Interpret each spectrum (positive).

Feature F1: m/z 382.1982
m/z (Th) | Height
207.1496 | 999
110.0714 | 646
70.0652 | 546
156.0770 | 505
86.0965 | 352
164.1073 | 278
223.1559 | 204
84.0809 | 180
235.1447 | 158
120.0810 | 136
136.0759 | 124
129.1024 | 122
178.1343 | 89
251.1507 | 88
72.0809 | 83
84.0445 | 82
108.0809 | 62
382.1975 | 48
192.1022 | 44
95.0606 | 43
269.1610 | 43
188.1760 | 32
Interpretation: Low-mass fragments fit 164.1073 C10H14NO+, 156.0770 C6H10N3O2+, 136.0759 C8H10NO+, 129.1024 C6H13N2O+, 120.0810 C8H10N+, 110.0714 C5H8N3+, 108.0809 C7H10N+, 86.0965 C5H12N+, 84.0809 C5H10N+, 84.0445 C4H6NO+, 72.0809 C4H10N+, 70.0652 C4H8N+. Candidate ion formulas, none certain: C18H28N3O6+ (100% of fragment height). It comes off at 2.4 min.

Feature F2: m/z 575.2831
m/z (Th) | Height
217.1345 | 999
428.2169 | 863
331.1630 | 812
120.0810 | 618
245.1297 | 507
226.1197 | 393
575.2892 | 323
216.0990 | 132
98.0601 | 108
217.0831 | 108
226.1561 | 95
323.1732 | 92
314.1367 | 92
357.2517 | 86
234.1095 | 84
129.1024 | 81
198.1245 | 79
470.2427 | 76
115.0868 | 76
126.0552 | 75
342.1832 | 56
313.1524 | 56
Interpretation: [M+H]+ of C27H38N6O8; probably NC(=O)CCC(NC(=O)C1CCCN1C(=O)C1CCCN1C(=O)C(N)Cc1ccccc1)C(=O)NC(CO)C(=O)O or a near isomer. Likely class: Polypeptides. Confidence 0.78. It comes off at 2.4 min.
Assigned peaks: 98.0601 C5H8NO+; 115.0868 C5H11N2O+; 120.0810 C8H10N+; 126.0552 C6H8NO2+; 129.1024 C6H13N2O+; 198.1245 C9H16N3O2+; 217.0831 C9H9N6O+; 217.1345 C13H17N2O+; 226.1197 C12H18O4+•; 428.2169 C23H30N3O5+; 575.2892 C27H39N6O8+ (precursor)
Structure candidates for C27H38N6O8 [M+H]+, most likely first: 78% NC(=O)CCC(NC(=O)C1CCCN1C(=O)C1CCCN1C(=O)C(N)Cc1ccccc1)C(=O)NC(CO)C(=O)O; 22% not listed

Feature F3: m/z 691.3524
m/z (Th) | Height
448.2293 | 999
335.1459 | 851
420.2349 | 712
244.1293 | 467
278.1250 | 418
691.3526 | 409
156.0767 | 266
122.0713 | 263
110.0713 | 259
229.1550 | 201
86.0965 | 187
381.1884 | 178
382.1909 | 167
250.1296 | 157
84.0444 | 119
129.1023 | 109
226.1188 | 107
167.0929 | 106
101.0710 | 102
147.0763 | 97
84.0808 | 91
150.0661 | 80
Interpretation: Likely formula C30H46N10O9 ([M+H]+, ion C30H47N10O9+). Likely class: Polypeptides. Confidence 0.87. It comes off at 2.5 min.
Assigned peaks: 84.0444 C4H6NO+; 84.0808 C5H10N+; 86.0965 C5H12N+; 101.0710 C4H9N2O+; 110.0713 C5H8N3+; 122.0713 C6H8N3+; 129.1023 C6H13N2O+; 147.0763 C5H11N2O3+; 150.0661 C7H8N3O+; 156.0767 C6H10N3O2+; 167.0929 C7H11N4O+; 226.1188 C10H16N3O3+; 229.1550 C11H21N2O3+; 244.1293 C10H18N3O4+; 250.1296 C11H16N5O2+; 278.1250 C12H16N5O3+; 691.3526 C30H47N10O9+ (precursor)

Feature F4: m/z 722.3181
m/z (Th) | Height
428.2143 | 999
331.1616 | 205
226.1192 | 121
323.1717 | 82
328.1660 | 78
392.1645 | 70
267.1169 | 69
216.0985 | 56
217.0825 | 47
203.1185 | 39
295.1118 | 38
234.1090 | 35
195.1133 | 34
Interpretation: Ion formula probably C32H48N7O10S+. Confidence 0.67. It comes off at 2.5 min.
Assigned peaks: 226.1192 C10H16N3O3+; 323.1717 C15H23N4O4+; 331.1616 C13H23N4O6+; 428.2143 C18H30N5O7+
Structure candidates for C32H47N7O10S [M+H]+, most likely first: 10% CS(=O)CCC(N)C(=O)NC(Cc1ccccc1)C(=O)N1CCCC1C(=O)N1CCCC1C(=O)NC(CCC(N)=O)C(=O)NC(CO)C(=O)O (in silico); 90% not listed

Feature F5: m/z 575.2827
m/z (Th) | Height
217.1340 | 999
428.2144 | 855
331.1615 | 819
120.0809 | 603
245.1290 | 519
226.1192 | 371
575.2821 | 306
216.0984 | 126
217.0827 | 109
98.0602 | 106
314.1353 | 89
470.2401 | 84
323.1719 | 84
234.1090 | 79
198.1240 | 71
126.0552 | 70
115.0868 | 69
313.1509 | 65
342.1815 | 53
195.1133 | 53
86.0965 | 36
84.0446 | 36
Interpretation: [M+H]+ of C27H38N6O8; probably NC(=O)CCC(NC(=O)C1CCCN1C(=O)C1CCCN1C(=O)C(N)Cc1ccccc1)C(=O)NC(CO)C(=O)O or a near isomer. Likely class: Polypeptides. Confidence 0.78. It comes off at 2.5 min.
Assigned peaks: 98.0602 C5H8NO+; 115.0868 C5H11N2O+; 120.0809 C8H10N+; 126.0552 C6H8NO2+; 195.1133 C10H15N2O2+; 198.1240 C9H16N3O2+; 216.0984 C8H14N3O4+; 217.1340 C13H17N2O+; 226.1192 C10H16N3O3+; 234.1090 C8H16N3O5+; 245.1290 C14H17N2O2+; 313.1509 C13H21N4O5+; 314.1353 C13H20N3O6+; 323.1719 C15H23N4O4+; 331.1615 C13H23N4O6+; 342.1815 C19H24N3O3+; 428.2144 C18H30N5O7+; 470.2401 C24H32N5O5+; 575.2821 C27H39N6O8+ (precursor)
Structure candidates for C27H38N6O8 [M+H]+, most likely first: 78% NC(=O)CCC(NC(=O)C1CCCN1C(=O)C1CCCN1C(=O)C(N)Cc1ccccc1)C(=O)NC(CO)C(=O)O; 22% not listed

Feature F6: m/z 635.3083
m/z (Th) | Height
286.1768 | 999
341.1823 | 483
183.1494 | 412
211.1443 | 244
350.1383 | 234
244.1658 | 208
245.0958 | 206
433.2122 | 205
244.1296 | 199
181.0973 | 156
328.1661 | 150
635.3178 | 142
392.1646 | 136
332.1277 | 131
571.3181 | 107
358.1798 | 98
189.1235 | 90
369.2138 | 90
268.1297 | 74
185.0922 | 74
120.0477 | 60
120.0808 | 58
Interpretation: Low-mass fragments fit 120.0808 C8H10N+. It comes off at 2.5 min.

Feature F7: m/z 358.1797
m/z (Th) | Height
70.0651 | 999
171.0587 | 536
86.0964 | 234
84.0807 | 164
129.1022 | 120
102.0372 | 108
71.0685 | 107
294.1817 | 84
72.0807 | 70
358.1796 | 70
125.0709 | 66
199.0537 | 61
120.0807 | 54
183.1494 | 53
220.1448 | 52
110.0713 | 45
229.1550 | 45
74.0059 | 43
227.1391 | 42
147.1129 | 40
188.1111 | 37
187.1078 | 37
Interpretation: Low-mass fragments fit 129.1022 C6H13N2O+, 125.0709 C6H9N2O+, 120.0807 C8H10N+, 86.0964 C5H12N+, 84.0807 C5H10N+, 72.0807 C4H10N+, 70.0651 C4H8N+. Candidate ion formulas, none certain: C16H28N3O4S+ (95% of fragment height). It comes off at 2.6 min.

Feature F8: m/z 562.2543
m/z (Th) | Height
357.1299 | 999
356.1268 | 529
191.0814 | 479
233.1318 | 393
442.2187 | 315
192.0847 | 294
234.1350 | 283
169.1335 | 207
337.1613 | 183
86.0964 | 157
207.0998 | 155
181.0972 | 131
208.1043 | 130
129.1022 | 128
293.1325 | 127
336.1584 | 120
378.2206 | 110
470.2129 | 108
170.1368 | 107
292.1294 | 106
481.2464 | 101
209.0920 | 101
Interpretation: Likely formula C23H39N5O9S ([M+H]+, ion C23H40N5O9S+). This scan alone may not settle the call. Confidence 0.77. It comes off at 2.6 min.
Assigned peaks: 86.0964 C5H12N+; 129.1022 C6H13N2O+; 169.1335 C9H17N2O+; 181.0972 C9H13N2O2+; 191.0814 C10H11N2O2+; 192.0847 C11H14NS+; 207.0998 C10H13N3O2+•; 208.1043 C5H14N5O4+; 209.0920 C10H13N2O3+; 234.1350 C11H16N5O+; 292.1294 C14H18N3O4+; 356.1268 C15H22N3O5S+; 357.1299 C15H21N2O8+; 378.2206 C20H32N3O2S+; 442.2187 C20H32N3O8+; 470.2129 C21H32N3O9+ loss of C2H8N2S

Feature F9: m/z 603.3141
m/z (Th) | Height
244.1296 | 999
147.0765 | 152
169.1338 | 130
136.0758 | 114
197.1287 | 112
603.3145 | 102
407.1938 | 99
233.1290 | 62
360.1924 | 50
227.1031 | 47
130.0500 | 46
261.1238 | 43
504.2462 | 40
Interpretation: [M+H]+ of C29H42N6O8; probably CC(C)C(N)C(=O)N1CCCC1C(=O)NC(Cc1ccc(O)cc1)C(=O)N1CCCC1C(=O)NC(CCC(N)=O)C(=O)O or a near isomer. Likely class: Polypeptides. Confidence 0.78. It comes off at 2.6 min.
Assigned peaks: 130.0500 C5H8NO3+; 136.0758 C8H10NO+; 147.0765 C5H11N2O3+; 169.1338 C9H17N2O+; 197.1287 C10H17N2O2+; 233.1290 C13H17N2O2+; 244.1296 C10H18N3O4+; 261.1238 C14H17N2O3+; 360.1924 C19H26N3O4+; 504.2462 C24H34N5O7+ loss of C5H9NO; 603.3145 C29H43N6O8+ (precursor)
Structure candidates for C29H42N6O8 [M+H]+, most likely first: 78% CC(C)C(N)C(=O)N1CCCC1C(=O)NC(Cc1ccc(O)cc1)C(=O)N1CCCC1C(=O)NC(CCC(N)=O)C(=O)O; 22% not listed

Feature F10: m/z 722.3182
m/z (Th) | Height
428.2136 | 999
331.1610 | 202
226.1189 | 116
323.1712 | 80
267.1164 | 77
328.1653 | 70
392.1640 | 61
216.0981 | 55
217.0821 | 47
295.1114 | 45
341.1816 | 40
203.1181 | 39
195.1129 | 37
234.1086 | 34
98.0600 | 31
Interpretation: Ion formula probably C32H48N7O10S+. Confidence 0.67. It comes off at 2.7 min.
Assigned peaks: 216.0981 C8H14N3O4+; 217.0821 C8H13N2O5+; 226.1189 C10H16N3O3+; 428.2136 C18H30N5O7+
Structure candidates for C32H47N7O10S [M+H]+, most likely first: 10% CS(=O)CCC(N)C(=O)NC(Cc1ccccc1)C(=O)N1CCCC1C(=O)N1CCCC1C(=O)NC(CCC(N)=O)C(=O)NC(CO)C(=O)O (in silico); 90% not listed

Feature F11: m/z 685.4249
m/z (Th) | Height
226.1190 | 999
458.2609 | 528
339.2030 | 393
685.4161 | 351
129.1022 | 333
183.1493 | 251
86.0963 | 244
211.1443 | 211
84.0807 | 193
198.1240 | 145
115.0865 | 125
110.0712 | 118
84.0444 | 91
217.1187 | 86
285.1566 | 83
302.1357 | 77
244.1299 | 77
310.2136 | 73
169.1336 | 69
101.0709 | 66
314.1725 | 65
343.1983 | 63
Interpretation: Ion formula probably C31H57N8O9+. Confidence 0.78. It comes off at 2.8 min.
Assigned peaks: 84.0444 C4H6NO+; 84.0807 C5H10N+; 86.0963 C5H12N+; 101.0709 C4H9N2O+; 110.0712 C5H8N3+; 115.0865 C5H11N2O+; 129.1022 C6H13N2O+; 169.1336 C9H17N2O+; 183.1493 C10H19N2O+; 198.1240 C9H16N3O2+; 211.1443 C11H19N2O2+; 226.1190 C10H16N3O3+; 314.1725 C15H20N7O+; 458.2609 C20H36N5O7+; 685.4161 C31H57N8O9+ (precursor)

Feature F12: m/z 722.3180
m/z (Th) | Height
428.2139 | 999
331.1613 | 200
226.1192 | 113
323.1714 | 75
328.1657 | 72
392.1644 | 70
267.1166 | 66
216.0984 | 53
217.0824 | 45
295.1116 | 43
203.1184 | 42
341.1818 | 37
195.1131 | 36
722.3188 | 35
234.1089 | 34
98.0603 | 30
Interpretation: Ion formula probably C32H48N7O10S+. Confidence 0.67. It comes off at 2.8 min.
Assigned peaks: 203.1184 C12H15N2O+; 226.1192 C10H16N3O3+; 323.1714 C15H23N4O4+; 428.2139 C18H30N5O7+; 722.3188 C32H48N7O10S+ (precursor)
Structure candidates for C32H47N7O10S [M+H]+, most likely first: 10% CS(=O)CCC(N)C(=O)NC(Cc1ccccc1)C(=O)N1CCCC1C(=O)N1CCCC1C(=O)NC(CCC(N)=O)C(=O)NC(CO)C(=O)O (in silico); 90% not listed

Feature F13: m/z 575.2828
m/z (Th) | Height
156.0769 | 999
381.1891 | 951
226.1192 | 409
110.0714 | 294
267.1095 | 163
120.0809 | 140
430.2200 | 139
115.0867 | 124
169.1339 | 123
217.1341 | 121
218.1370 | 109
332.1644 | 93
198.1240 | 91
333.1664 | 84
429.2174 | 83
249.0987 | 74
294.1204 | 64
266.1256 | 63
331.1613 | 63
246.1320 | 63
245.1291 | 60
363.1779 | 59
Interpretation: [M+H]+ of C27H38N6O8; probably NC(=O)CCC(NC(=O)C1CCCN1C(=O)C1CCCN1C(=O)C(N)Cc1ccccc1)C(=O)NC(CO)C(=O)O or a near isomer. Likely class: Polypeptides. This scan alone may not settle the call. Confidence 0.74. It comes off at 2.8 min.
Assigned peaks: 110.0714 C5H8N3+; 115.0867 C5H11N2O+; 120.0809 C8H10N+; 156.0769 C6H10N3O2+; 169.1339 C9H17N2O+; 198.1240 C9H16N3O2+; 217.1341 C13H17N2O+; 226.1192 C10H16N3O3+; 245.1291 C14H17N2O2+; 249.0987 C11H13N4O3+; 266.1256 C11H16N5O3+; 267.1095 C11H15N4O4+; 294.1204 C12H16N5O4+; 331.1613 C13H23N4O6+; 332.1644 C22H22NO2+; 363.1779 C16H23N6O4+; 381.1891 C16H25N6O5+; 430.2200 C19H32N3O8+
Structure candidates for C27H38N6O8 [M+H]+, most likely first: 74% NC(=O)CCC(NC(=O)C1CCCN1C(=O)C1CCCN1C(=O)C(N)Cc1ccccc1)C(=O)NC(CO)C(=O)O; 26% not listed

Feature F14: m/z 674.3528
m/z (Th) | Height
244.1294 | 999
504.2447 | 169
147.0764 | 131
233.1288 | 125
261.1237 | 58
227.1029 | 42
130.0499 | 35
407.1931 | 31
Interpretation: [M+H]+ of C32H47N7O9; a weak lead is CC(N)C(=O)NC(C(=O)N1CCCC1C(=O)NC(Cc1ccc(O)cc1)C(=O)N1CCCC1C(=O)NC(CCC(N)=O)C(=O)O)C(C)C or something close to it. Confidence 0.52. It comes off at 2.9 min.
Assigned peaks: 147.0764 C5H11N2O3+; 227.1029 C10H15N2O4+; 233.1288 C13H17N2O2+; 244.1294 C10H18N3O4+; 261.1237 C14H17N2O3+; 504.2447 C24H34N5O7+
Structure candidates for C32H47N7O9 [M+H]+, most likely first: 52% CC(N)C(=O)NC(C(=O)N1CCCC1C(=O)NC(Cc1ccc(O)cc1)C(=O)N1CCCC1C(=O)NC(CCC(N)=O)C(=O)O)C(C)C; 48% not listed

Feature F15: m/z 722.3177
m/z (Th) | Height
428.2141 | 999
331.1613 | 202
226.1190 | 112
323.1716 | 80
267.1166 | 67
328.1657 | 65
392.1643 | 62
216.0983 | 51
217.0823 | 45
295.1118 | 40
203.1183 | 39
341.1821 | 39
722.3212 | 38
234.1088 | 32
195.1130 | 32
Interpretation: Ion formula probably C32H48N7O10S+. Confidence 0.67. It comes off at 2.9 min.
Assigned peaks: 226.1190 C10H16N3O3+; 323.1716 C15H23N4O4+; 331.1613 C13H23N4O6+; 428.2141 C18H30N5O7+; 722.3212 C32H48N7O10S+ (precursor)
Structure candidates for C32H47N7O10S [M+H]+, most likely first: 10% CS(=O)CCC(N)C(=O)NC(Cc1ccccc1)C(=O)N1CCCC1C(=O)N1CCCC1C(=O)NC(CCC(N)=O)C(=O)NC(CO)C(=O)O (in silico); 90% not listed

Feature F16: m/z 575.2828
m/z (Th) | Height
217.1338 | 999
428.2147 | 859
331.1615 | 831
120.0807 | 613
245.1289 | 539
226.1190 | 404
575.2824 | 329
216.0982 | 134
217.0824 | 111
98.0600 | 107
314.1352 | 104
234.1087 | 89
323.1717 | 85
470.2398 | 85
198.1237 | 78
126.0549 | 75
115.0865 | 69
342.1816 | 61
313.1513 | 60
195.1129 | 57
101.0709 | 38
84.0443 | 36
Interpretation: [M+H]+ of C27H38N6O8; probably NC(=O)CCC(NC(=O)C1CCCN1C(=O)C1CCCN1C(=O)C(N)Cc1ccccc1)C(=O)NC(CO)C(=O)O or a near isomer. Likely class: Polypeptides. Confidence 0.79. It comes off at 2.9 min.
Assigned peaks: 98.0600 C5H8NO+; 115.0865 C5H11N2O+; 120.0807 C8H10N+; 126.0549 C6H8NO2+; 195.1129 C10H15N2O2+; 198.1237 C9H16N3O2+; 216.0982 C8H14N3O4+; 217.1338 C13H17N2O+; 226.1190 C10H16N3O3+; 234.1087 C8H16N3O5+; 245.1289 C14H17N2O2+; 313.1513 C13H21N4O5+; 314.1352 C13H20N3O6+; 323.1717 C15H23N4O4+; 331.1615 C13H23N4O6+; 342.1816 C19H24N3O3+; 428.2147 C18H30N5O7+; 470.2398 C24H32N5O5+; 575.2824 C27H39N6O8+ (precursor)
Structure candidates for C27H38N6O8 [M+H]+, most likely first: 79% NC(=O)CCC(NC(=O)C1CCCN1C(=O)C1CCCN1C(=O)C(N)Cc1ccccc1)C(=O)NC(CO)C(=O)O; 21% not listed

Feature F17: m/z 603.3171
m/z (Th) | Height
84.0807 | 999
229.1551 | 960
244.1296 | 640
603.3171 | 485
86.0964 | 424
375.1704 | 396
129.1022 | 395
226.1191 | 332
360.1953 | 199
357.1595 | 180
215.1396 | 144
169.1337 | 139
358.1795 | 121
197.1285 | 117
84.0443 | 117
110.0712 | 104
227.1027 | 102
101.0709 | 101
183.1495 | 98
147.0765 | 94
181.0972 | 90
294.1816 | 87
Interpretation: [M+H]+ of C29H42N6O8; a weak lead is CC(C)C(N)C(=O)N1CCCC1C(=O)NC(Cc1ccc(O)cc1)C(=O)N1CCCC1C(=O)NC(CCC(N)=O)C(=O)O or something close to it. This scan alone may not settle the call. Confidence 0.53. It comes off at 2.9 min.
Assigned peaks: 84.0443 C4H6NO+; 84.0807 C5H10N+; 86.0964 C5H12N+; 101.0709 C4H9N2O+; 110.0712 C5H8N3+; 129.1022 C6H13N2O+; 147.0765 C5H11N2O3+; 169.1337 C9H17N2O+; 181.0972 C9H13N2O2+; 183.1495 C10H19N2O+; 197.1285 C10H17N2O2+; 215.1396 C10H19N2O3+; 226.1191 C10H16N3O3+; 227.1027 C10H15N2O4+; 229.1551 C11H21N2O3+; 244.1296 C10H18N3O4+; 294.1816 C15H24N3O3+; 360.1953 C24H26NO2+; 603.3171 C29H43N6O8+ (precursor)
Structure candidates for C29H42N6O8 [M+H]+, most likely first: 53% CC(C)C(N)C(=O)N1CCCC1C(=O)NC(Cc1ccc(O)cc1)C(=O)N1CCCC1C(=O)NC(CCC(N)=O)C(=O)O; 47% not listed

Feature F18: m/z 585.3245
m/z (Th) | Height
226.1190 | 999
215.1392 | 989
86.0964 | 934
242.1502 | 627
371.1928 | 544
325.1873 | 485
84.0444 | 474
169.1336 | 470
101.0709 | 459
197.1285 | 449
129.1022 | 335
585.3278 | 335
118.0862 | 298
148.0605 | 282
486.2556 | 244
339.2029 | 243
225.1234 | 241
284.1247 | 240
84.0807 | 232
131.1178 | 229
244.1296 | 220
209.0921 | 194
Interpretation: Likely formula C26H44N6O9 ([M+H]+, ion C26H45N6O9+). This scan alone may not settle the call. Confidence 0.88. It comes off at 2.9 min.
Assigned peaks: 84.0444 C4H6NO+; 84.0807 C5H10N+; 86.0964 C5H12N+; 101.0709 C4H9N2O+; 118.0862 C5H12NO2+; 129.1022 C6H13N2O+; 131.1178 C6H15N2O+; 148.0605 C5H10NO4+; 169.1336 C9H17N2O+; 197.1285 C10H17N2O2+; 209.0921 C10H13N2O3+; 215.1392 C10H19N2O3+; 225.1234 C11H17N2O3+; 226.1190 C10H16N3O3+; 242.1502 C11H20N3O3+; 244.1296 C10H18N3O4+; 284.1247 C12H18N3O5+; 325.1873 C15H25N4O4+; 339.2029 C16H27N4O4+; 371.1928 C16H27N4O6+; 486.2556 C21H36N5O8+ loss of C5H9NO; 585.3278 C26H45N6O9+ (precursor)
Structure candidates for C26H44N6O9 [M+H]+, most likely first: 9% CC(C)CC(N)C(=O)N1CCCC1C(=O)NC(CCC(N)=O)C(=O)NC(CCC(=O)O)C(=O)NC(C(=O)O)C(C)C (in silico); 5% CCC(C)C(N)C(=O)N1CCCC1C(=O)NC(CCC(N)=O)C(=O)NC(CCC(=O)O)C(=O)NC(C(=O)O)C(C)C (in silico); 86% not listed

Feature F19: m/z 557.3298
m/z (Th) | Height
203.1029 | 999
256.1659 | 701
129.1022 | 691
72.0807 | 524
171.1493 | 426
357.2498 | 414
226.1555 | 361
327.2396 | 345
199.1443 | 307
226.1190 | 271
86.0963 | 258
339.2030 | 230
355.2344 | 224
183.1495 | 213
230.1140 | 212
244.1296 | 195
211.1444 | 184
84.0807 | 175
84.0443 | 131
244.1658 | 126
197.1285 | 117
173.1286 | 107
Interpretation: Likely formula C25H44N6O8 ([M+H]+, ion C25H45N6O8+). Likely class: Polypeptides. Confidence 0.86. It comes off at 3.0 min.
Assigned peaks: 72.0807 C4H10N+; 84.0443 C4H6NO+; 84.0807 C5H10N+; 86.0963 C5H12N+; 129.1022 C6H13N2O+; 171.1493 C9H19N2O+; 173.1286 C8H17N2O2+; 183.1495 C10H19N2O+; 197.1285 C10H17N2O2+; 199.1443 C10H19N2O2+; 203.1029 C8H15N2O4+; 211.1444 C11H19N2O2+; 226.1190 C10H16N3O3+; 226.1555 C11H20N3O2+; 230.1140 C9H16N3O4+; 244.1296 C10H18N3O4+; 244.1658 C11H22N3O3+; 256.1659 C12H22N3O3+; 327.2396 C16H31N4O3+; 339.2030 C16H27N4O4+; 355.2344 C17H31N4O4+; 357.2498 C17H33N4O4+

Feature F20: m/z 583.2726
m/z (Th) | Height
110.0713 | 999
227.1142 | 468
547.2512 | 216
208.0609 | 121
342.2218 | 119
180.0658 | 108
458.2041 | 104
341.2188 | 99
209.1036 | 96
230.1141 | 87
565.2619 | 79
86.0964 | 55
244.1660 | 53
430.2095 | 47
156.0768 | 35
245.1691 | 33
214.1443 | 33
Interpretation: Neutral losses: 2 H2O to 547.2512. Low-mass fragments fit 110.0713 C5H8N3+, 86.0964 C5H12N+. Candidate ion formulas, none certain: C25H39N6O10+ (97% of fragment height). It comes off at 3.0 min.

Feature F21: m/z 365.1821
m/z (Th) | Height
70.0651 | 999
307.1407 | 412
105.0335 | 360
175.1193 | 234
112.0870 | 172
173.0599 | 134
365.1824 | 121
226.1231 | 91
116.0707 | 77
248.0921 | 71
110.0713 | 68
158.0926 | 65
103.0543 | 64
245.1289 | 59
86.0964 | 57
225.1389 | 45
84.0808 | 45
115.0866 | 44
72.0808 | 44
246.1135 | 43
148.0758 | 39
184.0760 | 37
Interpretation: Ion formula probably C17H25N4O5+. Confidence 0.72. It comes off at 3.0 min.
Assigned peaks: 70.0651 C4H8N+; 72.0808 C4H10N+; 84.0808 C5H10N+; 86.0964 C5H12N+; 103.0543 C8H7+; 105.0335 C7H5O+; 110.0713 C5H8N3+; 112.0870 C5H10N3+; 115.0866 C5H11N2O+; 116.0707 C5H10NO2+; 158.0926 C6H12N3O2+; 173.0599 C11H9O2+; 175.1193 C6H15N4O2+; 225.1389 C15H17N2+; 226.1231 C15H16NO+; 245.1289 C14H17N2O2+; 246.1135 C14H16NO3+; 248.0921 C13H14NO4+; 307.1407 C14H19N4O4+ loss of C3H6O; 365.1824 C17H25N4O5+ (precursor)

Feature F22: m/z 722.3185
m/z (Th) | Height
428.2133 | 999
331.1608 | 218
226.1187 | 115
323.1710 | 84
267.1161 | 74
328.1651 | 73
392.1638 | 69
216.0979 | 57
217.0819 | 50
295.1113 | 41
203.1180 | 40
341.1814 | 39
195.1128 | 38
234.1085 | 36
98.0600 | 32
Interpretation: Ion formula probably C32H48N7O10S+. Confidence 0.67. It comes off at 3.0 min.
Assigned peaks: 203.1180 C12H15N2O+; 216.0979 C8H14N3O4+; 217.0819 C8H13N2O5+; 226.1187 C10H16N3O3+; 428.2133 C18H30N5O7+
Structure candidates for C32H47N7O10S [M+H]+, most likely first: 10% CS(=O)CCC(N)C(=O)NC(Cc1ccccc1)C(=O)N1CCCC1C(=O)N1CCCC1C(=O)NC(CCC(N)=O)C(=O)NC(CO)C(=O)O (in silico); 90% not listed

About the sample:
Organism or sample type: Escherichia coli
Mass spectrometer: Orbitrap ID-X
Extract: XAD resin
Medium: LB
Method: Orbitrap ID-X LC-MS/MS
Title: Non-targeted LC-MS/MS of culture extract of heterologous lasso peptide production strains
